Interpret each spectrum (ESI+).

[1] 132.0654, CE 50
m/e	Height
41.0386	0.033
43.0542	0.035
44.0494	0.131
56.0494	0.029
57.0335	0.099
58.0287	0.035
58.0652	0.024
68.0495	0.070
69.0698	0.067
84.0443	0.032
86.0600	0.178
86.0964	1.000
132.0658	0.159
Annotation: Main product ions: 86.0600 C4H8NO+, 44.0494 C2H6N+. Ion formula C5H10NO3+; adduct and structure open. Much of the strong signal is not assigned to this ion. The spectrum may be mixed. Observed at 562 s.

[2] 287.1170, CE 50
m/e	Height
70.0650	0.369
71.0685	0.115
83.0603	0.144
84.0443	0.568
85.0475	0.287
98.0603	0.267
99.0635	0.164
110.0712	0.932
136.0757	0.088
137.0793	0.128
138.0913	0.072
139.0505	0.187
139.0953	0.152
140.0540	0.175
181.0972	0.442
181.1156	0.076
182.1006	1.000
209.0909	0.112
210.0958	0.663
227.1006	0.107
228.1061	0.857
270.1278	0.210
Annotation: Fragments: 182.1006 C10H16NS+, 110.0712 C5H8N3+. Ion C11H19N4O3S+, likely [M+H]+ of C11H18N4O3S; structure open. Class: Carboxylic acids and derivatives. Confidence 0.75. The spectrum may be mixed. Observed at 562 s.
Structure candidates for C11H18N4O3S [M+H]+, most likely first: 34% Histidylmethionine, CSCCC(NC(=O)C(N)Cc1c[nH]cn1)C(=O)O; 66% other

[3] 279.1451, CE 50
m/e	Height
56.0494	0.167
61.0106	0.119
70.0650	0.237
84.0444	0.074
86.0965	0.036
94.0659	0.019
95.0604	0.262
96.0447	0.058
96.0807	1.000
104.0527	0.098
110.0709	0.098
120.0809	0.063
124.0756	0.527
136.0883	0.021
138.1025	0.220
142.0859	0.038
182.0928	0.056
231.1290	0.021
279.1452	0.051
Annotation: Fragments: 124.0756 C7H10NO+, 96.0807 C6H10N+, 95.0604 C5H7N2+. Best ion formula, uncertain: C13H19N4O3+. Confidence 0.63. Observed at 563 s.
Structure candidates for C13H20N4O4 [M+H-H2O]+, most likely first: 22% O=C(O)C(Cc1cnc[nH]1)NCCN1CCCC1C(=O)O; 78% other

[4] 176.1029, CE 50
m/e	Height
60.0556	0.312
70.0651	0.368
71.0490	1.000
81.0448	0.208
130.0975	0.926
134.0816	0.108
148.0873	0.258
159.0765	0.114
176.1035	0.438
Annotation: Main product ions: 130.0975 C5H12N3O+, 81.0448 C4H5N2+, 71.0490 C4H7O+, 70.0651 C4H8N+. Tentatively 5-Guanidino-2-hydroxypentanoic acid, N=C(N)NCCCC(O)C(=O)O (C6H13N3O3, [M+H]+). Confidence 0.52. Observed at 563 s.
Structure candidates for C6H13N3O3 [M+H]+, most likely first: 52% 5-Guanidino-2-hydroxypentanoic acid, N=C(N)NCCCC(O)C(=O)O; 48% other

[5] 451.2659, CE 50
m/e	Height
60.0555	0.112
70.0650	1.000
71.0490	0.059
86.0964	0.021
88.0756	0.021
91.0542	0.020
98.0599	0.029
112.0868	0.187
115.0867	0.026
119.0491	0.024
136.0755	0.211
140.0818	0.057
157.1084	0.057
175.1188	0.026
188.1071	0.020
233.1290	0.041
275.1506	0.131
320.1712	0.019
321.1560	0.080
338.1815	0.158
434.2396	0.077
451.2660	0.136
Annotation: Peaks explained: 136.0755 C8H10NO+, 112.0868 C5H10N3+, 70.0650 C4H8N+. Tentatively Arg-Tyr-Ile, CCC(C)C(NC(=O)C(Cc1ccc(O)cc1)NC(=O)C(N)CCCN=C(N)N)C(=O)O or a related isomer (C21H34N6O5, [M+H]+). Confidence 0.52. Observed at 564 s.

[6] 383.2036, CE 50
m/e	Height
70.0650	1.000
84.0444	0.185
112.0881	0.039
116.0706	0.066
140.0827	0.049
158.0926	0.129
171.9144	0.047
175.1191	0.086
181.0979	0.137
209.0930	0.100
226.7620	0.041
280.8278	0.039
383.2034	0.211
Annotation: Fragment formulas: 84.0444 C4H6NO+, 70.0650 C4H8N+. Tentatively PyroGlu-Pro-Arg, NC(N)=NCCCC(NC(=O)C1CCCN1C(=O)C1CCC(=O)N1)C(=O)O or a related isomer (C16H26N6O5, [M+H]+). Class: Polypeptides. Confidence 0.58. Observed at 564 s.
Structure candidates for C16H26N6O5 [M+H]+, most likely first: 58% PyroGlu-Pro-Arg, NC(N)=NCCCC(NC(=O)C1CCCN1C(=O)C1CCC(=O)N1)C(=O)O; 42% other

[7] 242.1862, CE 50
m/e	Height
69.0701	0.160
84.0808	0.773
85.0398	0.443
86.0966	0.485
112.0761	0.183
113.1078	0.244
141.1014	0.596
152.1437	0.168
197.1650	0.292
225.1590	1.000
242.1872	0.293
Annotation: Fragment formulas: 225.1590 C12H21N2O2+, 141.1014 C7H13N2O+, 84.0808 C5H10N+. Ion C12H24N3O2+, likely [M+H]+ of C12H23N3O2; structure open. Confidence 0.74. Observed at 564 s.
Structure candidates for C12H23N3O2 [M+H]+, most likely first: 34% 3-(4-aminobutyl)-6-(2-methylpropyl)piperazine-2,5-dione, CC(C)CC1NC(=O)C(CCCCN)NC1=O; 12% 3-(4-aminobutyl)-6-[(2S)-butan-2-yl]piperazine-2,5-dione, CCC(C)C1NC(=O)C(CCCCN)NC1=O (in silico); 54% other

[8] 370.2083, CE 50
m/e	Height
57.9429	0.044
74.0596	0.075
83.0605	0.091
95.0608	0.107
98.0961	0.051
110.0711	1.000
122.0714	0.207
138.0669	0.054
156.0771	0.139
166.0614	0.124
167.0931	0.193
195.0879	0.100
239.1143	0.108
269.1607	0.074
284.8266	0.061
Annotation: Fragments: 122.0714 C6H8N3+, 110.0711 C5H8N3+. Tentatively CCC(C)C(NC(=O)C(Cc1cnc[nH]1)NC(=O)C(N)C(C)O)C(=O)O or a related isomer (C16H27N5O5, [M+H]+). Confidence 0.51. Observed at 564 s.

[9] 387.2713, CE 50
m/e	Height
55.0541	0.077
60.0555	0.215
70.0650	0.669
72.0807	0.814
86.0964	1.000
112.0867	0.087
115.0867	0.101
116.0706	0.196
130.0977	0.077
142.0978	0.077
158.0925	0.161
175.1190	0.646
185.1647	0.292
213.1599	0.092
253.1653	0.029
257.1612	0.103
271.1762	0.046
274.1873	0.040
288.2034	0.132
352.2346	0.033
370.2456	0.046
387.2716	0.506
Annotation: Fragments: 86.0964 C5H12N+, 72.0807 C4H10N+, 70.0650 C4H8N+. Tentatively VIR, CCC(C)C(NC(=O)C(N)C(C)C)C(=O)NC(CCCN=C(N)N)C(=O)O or a related isomer (C17H34N6O4, [M+H]+). Confidence 0.52. Observed at 564 s.
Structure candidates for C17H34N6O4 [M+H]+, most likely first: 18% VIR, CCC(C)C(NC(=O)C(N)C(C)C)C(=O)NC(CCCN=C(N)N)C(=O)O; 10% valylleucylarginine, CC(C)CC(NC(=O)C(N)C(C)C)C(=O)NC(CCCN=C(N)N)C(=O)O; 72% other

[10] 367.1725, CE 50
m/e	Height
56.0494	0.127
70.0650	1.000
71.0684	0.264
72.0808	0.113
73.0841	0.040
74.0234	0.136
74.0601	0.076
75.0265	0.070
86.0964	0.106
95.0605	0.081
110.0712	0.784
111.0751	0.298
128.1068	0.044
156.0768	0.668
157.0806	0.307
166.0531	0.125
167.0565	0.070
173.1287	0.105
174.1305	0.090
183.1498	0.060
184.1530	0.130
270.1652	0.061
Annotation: Ion C14H28N3O6S+, likely [M+H]+ of C14H27N3O6S; structure open. What was isolated is the M+1 isotope of that ion. Confidence 0.92. The spectrum may be mixed. Observed at 565 s.

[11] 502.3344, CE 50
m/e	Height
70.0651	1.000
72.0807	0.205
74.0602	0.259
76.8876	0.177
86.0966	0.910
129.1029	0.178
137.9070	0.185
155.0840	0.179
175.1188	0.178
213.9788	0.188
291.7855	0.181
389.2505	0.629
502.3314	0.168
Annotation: Ion C22H44N7O6+, likely [M+H]+ of C22H43N7O6; structure open. This scan alone may not settle the call. Confidence 0.93. Observed at 565 s.

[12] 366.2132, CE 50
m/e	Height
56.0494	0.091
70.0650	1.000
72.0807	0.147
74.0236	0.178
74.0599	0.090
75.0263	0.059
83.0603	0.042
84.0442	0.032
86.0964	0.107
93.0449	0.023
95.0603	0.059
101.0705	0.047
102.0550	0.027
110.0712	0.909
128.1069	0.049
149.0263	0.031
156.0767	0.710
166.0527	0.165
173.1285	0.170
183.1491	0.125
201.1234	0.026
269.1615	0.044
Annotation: Peaks explained: 156.0767 C6H10N3O2+, 110.0712 C5H8N3+, 74.0236 C2H4NO2+, 70.0650 C4H8N+. Tentatively CCC(C)C(NC(=O)C1CCCN1)C(=O)NC(Cc1cnc[nH]1)C(=O)O or a related isomer (C17H27N5O4, [M+H]+). Confidence 0.51. Observed at 565 s.
Structure candidates for C17H27N5O4 [M+H]+, most likely first: 18% CCC(C)C(NC(=O)C1CCCN1)C(=O)NC(Cc1cnc[nH]1)C(=O)O; 8% CC(C)CC(NC(=O)C1CCCN1)C(=O)NC(Cc1cnc[nH]1)C(=O)O; 74% other

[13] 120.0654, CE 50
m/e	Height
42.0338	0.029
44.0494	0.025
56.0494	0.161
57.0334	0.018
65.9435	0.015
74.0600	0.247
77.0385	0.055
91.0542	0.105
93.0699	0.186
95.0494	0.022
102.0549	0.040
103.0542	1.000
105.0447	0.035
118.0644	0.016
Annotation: Fragment formulas: 102.0549 C4H8NO2+, 74.0600 C3H8NO+, 56.0494 C3H6N+. Ion formula C4H10NO3+; adduct and structure open. The spectrum may be mixed. Observed at 566 s.

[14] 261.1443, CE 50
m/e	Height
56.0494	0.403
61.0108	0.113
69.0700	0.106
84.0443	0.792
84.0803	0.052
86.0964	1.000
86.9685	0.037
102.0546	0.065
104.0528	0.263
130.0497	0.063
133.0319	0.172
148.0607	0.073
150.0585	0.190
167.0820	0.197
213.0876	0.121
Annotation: Tentatively gamma-Glutamylleucine, CC(C)CC(NC(=O)CCC(N)C(=O)O)C(=O)O or a related isomer (C11H20N2O5, [M+H]+). This scan alone may not settle the call. Confidence 0.56. Observed at 566 s.

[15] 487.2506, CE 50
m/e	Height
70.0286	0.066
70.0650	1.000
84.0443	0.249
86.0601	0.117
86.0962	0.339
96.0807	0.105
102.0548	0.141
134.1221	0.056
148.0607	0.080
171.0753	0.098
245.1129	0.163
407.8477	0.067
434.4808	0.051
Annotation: Ion C20H35N6O8+, likely [2M+H]+ of C10H17N3O4; structure open. This ion alone may not settle the call. Confidence 0.86. Observed at 566 s.

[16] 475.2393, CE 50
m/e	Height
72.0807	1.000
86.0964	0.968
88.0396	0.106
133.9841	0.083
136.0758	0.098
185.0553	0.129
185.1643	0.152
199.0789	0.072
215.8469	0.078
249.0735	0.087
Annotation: Ion formula C20H35N4O9+; adduct and structure open. This scan alone may not settle the call. Confidence 0.98. Observed at 566 s.

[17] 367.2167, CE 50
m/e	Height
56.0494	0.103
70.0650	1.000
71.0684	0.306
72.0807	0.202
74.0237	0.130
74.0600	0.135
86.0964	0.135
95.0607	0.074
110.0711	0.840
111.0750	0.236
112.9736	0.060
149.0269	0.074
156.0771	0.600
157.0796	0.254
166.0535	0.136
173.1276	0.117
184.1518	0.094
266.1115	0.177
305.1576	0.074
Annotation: Tentatively CCC(C)C(NC(=O)C1CCCN1)C(=O)NC(Cc1cnc[nH]1)C(=O)O or a related isomer (C17H27N5O4, [M+H]+). What was isolated is the M+1 isotope of that ion. Confidence 0.50. The spectrum may be mixed. Observed at 567 s.

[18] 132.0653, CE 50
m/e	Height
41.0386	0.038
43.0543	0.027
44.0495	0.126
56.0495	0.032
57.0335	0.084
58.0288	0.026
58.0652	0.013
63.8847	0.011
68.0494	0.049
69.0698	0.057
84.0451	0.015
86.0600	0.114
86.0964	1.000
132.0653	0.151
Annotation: Fragments: 86.0600 C4H8NO+, 44.0495 C2H6N+. Ion formula C5H10NO3+; adduct and structure open. Much of the strong signal is not assigned to this ion. The spectrum may be mixed. Observed at 567 s.

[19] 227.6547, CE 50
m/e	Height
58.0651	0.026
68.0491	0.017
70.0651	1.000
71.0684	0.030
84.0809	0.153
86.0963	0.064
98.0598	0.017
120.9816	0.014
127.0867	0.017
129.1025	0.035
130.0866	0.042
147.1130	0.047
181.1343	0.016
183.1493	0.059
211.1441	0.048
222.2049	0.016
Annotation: Not annotated. Observed at 567 s.

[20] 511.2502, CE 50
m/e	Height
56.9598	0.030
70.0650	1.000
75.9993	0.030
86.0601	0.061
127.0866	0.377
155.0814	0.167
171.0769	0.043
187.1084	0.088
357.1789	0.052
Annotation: Main product ions: 187.1084 C8H15N2O3+, 155.0814 C7H11N2O2+, 127.0866 C6H11N2O+, 70.0650 C4H8N+. Tentatively CC(NC(=O)C1CCCN1C(=O)CNC(=O)C1CC(O)CN1C(=O)C1CCCN1C(=O)CN)C(=O)O or a related isomer (C22H34N6O8, [M+H]+). Class: Polypeptides. Confidence 0.54. Observed at 567 s.
Structure candidates for C22H34N6O8 [M+H]+, most likely first: 54% CC(NC(=O)C1CCCN1C(=O)CNC(=O)C1CC(O)CN1C(=O)C1CCCN1C(=O)CN)C(=O)O; 46% other

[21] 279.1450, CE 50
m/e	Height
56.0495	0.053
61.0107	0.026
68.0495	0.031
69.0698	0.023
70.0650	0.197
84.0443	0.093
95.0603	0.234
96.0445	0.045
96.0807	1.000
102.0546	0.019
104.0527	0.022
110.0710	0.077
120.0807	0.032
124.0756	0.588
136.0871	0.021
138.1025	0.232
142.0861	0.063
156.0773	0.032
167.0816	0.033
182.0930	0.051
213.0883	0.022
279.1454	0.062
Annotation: Best ion formula, uncertain: C13H19N4O3+. Confidence 0.63. Observed at 567 s.
Structure candidates for C13H20N4O4 [M+H-H2O]+, most likely first: 22% O=C(O)C(Cc1cnc[nH]1)NCCN1CCCC1C(=O)O; 78% other

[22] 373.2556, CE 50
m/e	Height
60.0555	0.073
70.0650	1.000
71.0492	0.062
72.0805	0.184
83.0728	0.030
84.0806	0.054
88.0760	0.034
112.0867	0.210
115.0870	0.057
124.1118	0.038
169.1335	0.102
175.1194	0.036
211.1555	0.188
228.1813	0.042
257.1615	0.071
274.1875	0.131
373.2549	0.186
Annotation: Tentatively Arg-Val-Val, CC(C)C(NC(=O)C(NC(=O)C(N)CCCN=C(N)N)C(C)C)C(=O)O or a related isomer (C16H32N6O4, [M+H]+). Confidence 0.50. Observed at 568 s.
Structure candidates for C16H32N6O4 [M+H]+, most likely first: 50% Arg-Val-Val, CC(C)C(NC(=O)C(NC(=O)C(N)CCCN=C(N)N)C(C)C)C(=O)O; 50% other

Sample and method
Source: Escherichia coli
Instrument: Thermo Orbitrap Exploris 240
Sample: material: culture supernatant; dose: 4x MIC; time: 4 h; strain: clinical isolate
Title: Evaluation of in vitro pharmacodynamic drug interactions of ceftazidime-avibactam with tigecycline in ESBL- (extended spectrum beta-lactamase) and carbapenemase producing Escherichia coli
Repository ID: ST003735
